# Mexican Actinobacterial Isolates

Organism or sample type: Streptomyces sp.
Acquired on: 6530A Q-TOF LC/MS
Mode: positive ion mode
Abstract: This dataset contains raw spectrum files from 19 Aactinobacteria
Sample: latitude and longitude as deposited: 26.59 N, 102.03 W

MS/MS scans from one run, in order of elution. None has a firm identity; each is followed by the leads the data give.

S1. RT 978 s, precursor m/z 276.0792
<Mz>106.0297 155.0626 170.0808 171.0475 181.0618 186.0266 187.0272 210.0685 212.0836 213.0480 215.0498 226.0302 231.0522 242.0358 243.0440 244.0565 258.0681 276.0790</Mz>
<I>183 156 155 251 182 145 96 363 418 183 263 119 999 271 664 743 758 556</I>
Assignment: Ion formula C13H14N3O2S+; adduct and structure open.
Annotated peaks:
106.0297 = C6H4NO+ (C7H10N2OS lost)
155.0626 = C7H11N2S+ (C6H3NO2 lost)
171.0475 = C8H11O2S+ (C5H3N3 lost)
210.0685 = C9H12N3OS+ (C4H2O lost)
213.0480 = C12H9N2S+ (CH5NO2 lost)
242.0358 = C12H8N3OS+ (CH6O lost)
258.0681 = C13H12N3OS+ (H2O lost)
276.0790 = C13H14N3O2S+ precursor

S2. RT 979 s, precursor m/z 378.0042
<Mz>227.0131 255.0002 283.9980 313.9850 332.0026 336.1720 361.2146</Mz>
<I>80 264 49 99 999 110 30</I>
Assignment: Formula candidates: C10H8N3O13+ 0.25.

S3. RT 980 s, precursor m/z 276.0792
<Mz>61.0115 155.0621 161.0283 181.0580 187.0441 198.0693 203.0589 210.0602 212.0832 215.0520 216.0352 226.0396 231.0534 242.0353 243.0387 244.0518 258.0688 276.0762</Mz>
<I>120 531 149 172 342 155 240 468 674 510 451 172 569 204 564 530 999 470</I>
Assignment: Tentatively Collismycin A, COc1cc(-c2ccccn2)nc(C=NO)c1SC or a related isomer (C13H13N3O2S, [M+H]+).
Ranked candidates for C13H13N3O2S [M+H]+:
Collismycin A, COc1cc(-c2ccccn2)nc(C=NO)c1SC: 0.43
CSc1c(O)cc(-c2cccc(C)n2)nc1C=NO (in silico): 0.05
CSc1c(O)cc(-c2cc(C)ccn2)nc1C=NO (in silico): 0.03
none of these: 0.49
Annotated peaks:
61.0115 = C2H5S+
155.0621 = C7H11N2S+ (C6H3NO2 lost)
210.0602 = C10H12NO2S+ (C3H2N2 lost)
242.0353 = C12H8N3OS+ (CH6O lost)
244.0518 = C12H10N3OS+ (CH4O lost)
258.0688 = C13H12N3OS+ (H2O lost)

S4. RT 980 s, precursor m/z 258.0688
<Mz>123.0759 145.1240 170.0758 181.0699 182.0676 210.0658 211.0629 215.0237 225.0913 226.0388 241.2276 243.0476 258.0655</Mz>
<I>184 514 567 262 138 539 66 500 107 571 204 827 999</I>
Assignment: Neutral losses: CH4S to 210.0658.

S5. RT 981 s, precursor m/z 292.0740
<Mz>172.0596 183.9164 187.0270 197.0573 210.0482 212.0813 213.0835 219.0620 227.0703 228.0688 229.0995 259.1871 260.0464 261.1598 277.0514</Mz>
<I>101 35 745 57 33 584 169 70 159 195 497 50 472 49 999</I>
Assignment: Likely formula C13H13N3O3S ([M+H]+, ion C13H14N3O3S+). A better scan would help confirm this.
Ranked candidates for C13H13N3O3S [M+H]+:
Pyrisulfoxin A, COc1cc(-c2ccccn2)nc(C=NO)c1[S+](C)[O-]: 0.45
COSc1c(OC)cc(-c2ccccn2)nc1C=NO: 0.03
none of these: 0.52
Annotated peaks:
212.0813 = C12H10N3O+ (CH4O2S lost)
260.0464 = C12H10N3O2S+ (CH4O lost)

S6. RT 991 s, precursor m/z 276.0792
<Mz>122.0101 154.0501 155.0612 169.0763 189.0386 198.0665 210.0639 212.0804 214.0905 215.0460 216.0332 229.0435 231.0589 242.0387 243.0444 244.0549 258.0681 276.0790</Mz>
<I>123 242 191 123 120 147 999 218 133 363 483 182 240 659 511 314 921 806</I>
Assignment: Tentatively Collismycin A, COc1cc(-c2ccccn2)nc(C=NO)c1SC or a related isomer (C13H13N3O2S, [M+H]+).
Ranked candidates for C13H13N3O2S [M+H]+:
Collismycin A, COc1cc(-c2ccccn2)nc(C=NO)c1SC: 0.36
none of these: 0.64
Annotated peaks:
155.0612 = C10H7N2+ (C3H7NO2S lost)
169.0763 = C11H9N2+ (C2H5NO2S lost)
189.0386 = C11H9OS+ (C2H5N3O lost)
198.0665 = C11H8N3O+ (C2H6OS lost)
210.0639 = C12H8N3O+ (CH6OS lost)
212.0804 = C12H10N3O+ (CH4OS lost)
229.0435 = C12H9N2OS+ (CH5NO lost)
231.0589 = C12H11N2OS+ (CH3NO lost)
242.0387 = C12H8N3OS+ (CH6O lost)
244.0549 = C12H10N3OS+ (CH4O lost)
258.0681 = C13H12N3OS+ (H2O lost)
276.0790 = C13H14N3O2S+ precursor

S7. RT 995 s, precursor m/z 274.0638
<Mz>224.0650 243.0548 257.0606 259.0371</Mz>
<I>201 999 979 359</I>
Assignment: Ion formula probably C13H12N3O2S+. A better scan would help confirm this. Some main peaks are unassigned, so the spectrum may be mixed.

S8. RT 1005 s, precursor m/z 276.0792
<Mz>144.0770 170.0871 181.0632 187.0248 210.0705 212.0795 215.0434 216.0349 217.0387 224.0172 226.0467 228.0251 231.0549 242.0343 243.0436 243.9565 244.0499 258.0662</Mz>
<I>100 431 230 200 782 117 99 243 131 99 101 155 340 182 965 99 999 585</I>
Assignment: Neutral losses: H2O to 258.0662, CH3NO to 231.0549.

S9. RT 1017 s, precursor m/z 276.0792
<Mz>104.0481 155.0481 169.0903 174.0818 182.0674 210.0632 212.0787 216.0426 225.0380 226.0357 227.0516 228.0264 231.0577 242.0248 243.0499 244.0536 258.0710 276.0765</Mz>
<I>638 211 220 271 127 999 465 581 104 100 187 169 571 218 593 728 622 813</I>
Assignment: Ion formula probably C13H14N3O2S+.

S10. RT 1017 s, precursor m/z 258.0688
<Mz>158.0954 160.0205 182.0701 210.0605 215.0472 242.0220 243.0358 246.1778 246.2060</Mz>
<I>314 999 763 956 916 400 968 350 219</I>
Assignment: Ion formula probably C13H12N3OS+. This ion alone may not settle the call.

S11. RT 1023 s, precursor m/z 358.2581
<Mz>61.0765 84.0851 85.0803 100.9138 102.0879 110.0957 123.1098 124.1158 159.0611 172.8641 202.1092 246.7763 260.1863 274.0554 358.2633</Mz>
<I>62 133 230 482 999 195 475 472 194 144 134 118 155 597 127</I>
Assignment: Ion formula probably C19H36NO5+. A better scan would help confirm this. Some main peaks are unassigned, so the spectrum may be mixed.

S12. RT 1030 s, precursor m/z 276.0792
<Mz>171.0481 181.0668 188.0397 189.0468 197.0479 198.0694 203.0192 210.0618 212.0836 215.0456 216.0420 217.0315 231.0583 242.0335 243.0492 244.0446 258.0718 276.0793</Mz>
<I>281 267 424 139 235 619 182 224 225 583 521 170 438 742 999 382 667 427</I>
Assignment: Ion formula probably C13H14N3O2S+.

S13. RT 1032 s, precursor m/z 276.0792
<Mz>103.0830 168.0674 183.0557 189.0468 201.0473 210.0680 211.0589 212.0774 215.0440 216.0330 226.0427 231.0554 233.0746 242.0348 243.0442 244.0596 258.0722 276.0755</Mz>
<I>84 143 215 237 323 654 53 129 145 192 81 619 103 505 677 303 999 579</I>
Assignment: Neutral losses: HNCO to 233.0746, CH3NO to 231.0554, C2H5NO2 to 201.0473. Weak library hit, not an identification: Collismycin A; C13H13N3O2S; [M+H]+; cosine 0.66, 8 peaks.

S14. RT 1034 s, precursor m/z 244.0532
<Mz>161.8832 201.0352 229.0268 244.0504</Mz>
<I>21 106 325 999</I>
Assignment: Likely formula C14H10ClNO ([M+H]+, ion C14H11ClNO+).
Ranked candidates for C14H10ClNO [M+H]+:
7-chloro-1-methoxybenzo[f]quinoline, COc1ccnc2ccc3c(Cl)cccc3c12: 0.09
9-chloro-2-methoxyacridine, COc1ccc2nc3ccccc3c(Cl)c2c1: 0.06
6-chloro-1-methoxyacridine, COc1cccc2nc3cc(Cl)ccc3cc12: 0.06
none of these: 0.79

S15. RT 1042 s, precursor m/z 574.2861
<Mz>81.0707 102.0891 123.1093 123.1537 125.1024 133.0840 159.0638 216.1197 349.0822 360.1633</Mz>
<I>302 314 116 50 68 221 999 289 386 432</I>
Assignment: Ion formula probably C27H44NO12+. A better scan would help confirm this.
Annotated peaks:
81.0707 = C6H9+
133.0840 = C6H13O3+
159.0638 = C7H11O4+
360.1633 = C16H26NO8+

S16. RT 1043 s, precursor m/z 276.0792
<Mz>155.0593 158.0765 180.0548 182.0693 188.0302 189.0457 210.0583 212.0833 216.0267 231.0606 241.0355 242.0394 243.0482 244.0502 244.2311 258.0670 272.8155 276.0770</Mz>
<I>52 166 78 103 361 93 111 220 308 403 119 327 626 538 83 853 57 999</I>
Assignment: Tentatively Collismycin A, COc1cc(-c2ccccn2)nc(C=NO)c1SC or a related isomer (C13H13N3O2S, [M+H]+).
Ranked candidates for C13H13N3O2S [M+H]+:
Collismycin A, COc1cc(-c2ccccn2)nc(C=NO)c1SC: 0.35
none of these: 0.65
Annotated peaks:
155.0593 = C10H7N2+ (C3H7NO2S lost)
180.0548 = C11H6N3+ (C2H8O2S lost)
182.0693 = C11H8N3+ (C2H6O2S lost)
210.0583 = C10H12NO2S+ (C3H2N2 lost)
231.0606 = C12H11N2OS+ (CH3NO lost)
242.0394 = C12H8N3OS+ (CH6O lost)
258.0670 = C13H12N3OS+ (H2O lost)
276.0770 = C13H14N3O2S+ precursor

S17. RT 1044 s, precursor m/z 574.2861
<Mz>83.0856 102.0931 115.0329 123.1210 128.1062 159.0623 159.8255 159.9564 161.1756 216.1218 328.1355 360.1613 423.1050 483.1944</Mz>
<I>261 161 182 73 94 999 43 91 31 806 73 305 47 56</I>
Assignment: Ion formula probably C27H44NO12+. A better scan would help confirm this.
Annotated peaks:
83.0856 = C6H11+
128.1062 = C7H14NO+
216.1218 = C10H18NO4+

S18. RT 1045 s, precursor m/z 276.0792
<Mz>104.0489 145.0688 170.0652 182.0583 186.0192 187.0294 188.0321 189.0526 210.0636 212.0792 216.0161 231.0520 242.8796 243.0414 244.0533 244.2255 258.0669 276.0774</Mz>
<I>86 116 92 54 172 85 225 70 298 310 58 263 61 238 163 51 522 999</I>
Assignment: Tentatively Collismycin A, COc1cc(-c2ccccn2)nc(C=NO)c1SC or a related isomer (C13H13N3O2S, [M+H]+). A better scan would help confirm this.
Ranked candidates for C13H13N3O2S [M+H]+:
Collismycin A, COc1cc(-c2ccccn2)nc(C=NO)c1SC: 0.39
none of these: 0.61
Annotated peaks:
104.0489 = C7H6N+ (C6H8N2O2S lost)
182.0583 = C12H8NO+ (CH6N2OS lost)
210.0636 = C12H8N3O+ (CH6OS lost)
212.0792 = C12H10N3O+ (CH4OS lost)
244.0533 = C12H10N3OS+ (CH4O lost)
258.0669 = C13H12N3OS+ (H2O lost)
276.0774 = C13H14N3O2S+ precursor

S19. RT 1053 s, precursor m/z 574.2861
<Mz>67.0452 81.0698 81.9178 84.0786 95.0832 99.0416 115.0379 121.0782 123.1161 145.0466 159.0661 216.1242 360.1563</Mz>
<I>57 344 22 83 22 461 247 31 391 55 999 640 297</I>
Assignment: Ion formula probably C27H44NO12+. A better scan would help confirm this.
Annotated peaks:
81.0698 = C6H9+
115.0379 = C5H7O3+
123.1161 = C9H15+
159.0661 = C7H11O4+
216.1242 = C10H18NO4+

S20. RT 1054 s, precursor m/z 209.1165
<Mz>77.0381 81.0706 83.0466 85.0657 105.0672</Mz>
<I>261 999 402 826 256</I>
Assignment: Ion formula probably C12H17O3+. A better scan would help confirm this.
Ranked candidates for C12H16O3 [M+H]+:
2,6,8-trimethyl-10-oxatricyclo[5.2.1.02,6]decane-3,5-dione, CC1CC2OC1C1(C)C(=O)CC(=O)C21C: 0.04
2,6-dimethyl-11-oxatricyclo[5.3.1.02,6]undecane-3,5-dione, CC12C(=O)CC(=O)C1(C)C1CCCC2O1: 0.03
3,8-dimethyl-9-hydroxy-cyclodeca-3,5-diene-1,2-diketone, CC1=CC=CCC(C)C(O)CC(=O)C1=O: 0.03
none of these: 0.90
Annotated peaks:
77.0381 = C6H5+ (C6H12O3 lost)
81.0706 = C6H9+ (C6H8O3 lost)
85.0657 = C5H9O+ (C7H8O2 lost)

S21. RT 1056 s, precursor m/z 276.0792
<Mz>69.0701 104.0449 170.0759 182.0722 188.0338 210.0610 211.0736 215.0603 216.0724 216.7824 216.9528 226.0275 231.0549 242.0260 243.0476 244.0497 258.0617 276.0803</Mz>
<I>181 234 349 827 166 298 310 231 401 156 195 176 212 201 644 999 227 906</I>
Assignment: Ion formula probably C13H14N3O2S+.

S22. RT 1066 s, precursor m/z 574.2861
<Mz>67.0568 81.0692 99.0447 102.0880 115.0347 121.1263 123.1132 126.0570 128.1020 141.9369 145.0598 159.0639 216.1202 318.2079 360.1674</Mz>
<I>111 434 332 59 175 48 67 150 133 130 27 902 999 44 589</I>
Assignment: Ion formula probably C27H44NO12+.
Annotated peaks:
81.0692 = C6H9+
99.0447 = C5H7O2+
159.0639 = C7H11O4+
216.1202 = C10H18NO4+
318.2079 = C19H28NO3+
360.1674 = C16H26NO8+

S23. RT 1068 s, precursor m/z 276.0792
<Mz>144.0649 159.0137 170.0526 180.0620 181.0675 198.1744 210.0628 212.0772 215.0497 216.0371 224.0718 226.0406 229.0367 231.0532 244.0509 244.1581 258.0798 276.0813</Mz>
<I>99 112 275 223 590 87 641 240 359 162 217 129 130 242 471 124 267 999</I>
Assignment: Ion formula probably C13H14N3O2S+.
Annotated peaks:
181.0675 = C10H13OS+ (C3HN3O lost)
226.0406 = C12H8N3S+ (CH6O2 lost)
244.0509 = C12H10N3OS+ (CH4O lost)
276.0813 = C13H14N3O2S+ precursor

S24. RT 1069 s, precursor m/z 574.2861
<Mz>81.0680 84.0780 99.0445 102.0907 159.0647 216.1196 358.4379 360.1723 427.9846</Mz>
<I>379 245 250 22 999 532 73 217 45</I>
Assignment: Ion formula probably C27H44NO12+.
Annotated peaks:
81.0680 = C6H9+
99.0445 = C5H7O2+
159.0647 = C7H11O4+

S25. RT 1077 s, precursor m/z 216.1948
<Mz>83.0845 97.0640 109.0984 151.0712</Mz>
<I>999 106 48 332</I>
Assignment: Ion formula probably C12H26NO2+.
Annotated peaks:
83.0845 = C6H11+ (C6H15NO2 lost)
97.0640 = C6H9O+ (C6H17NO lost)
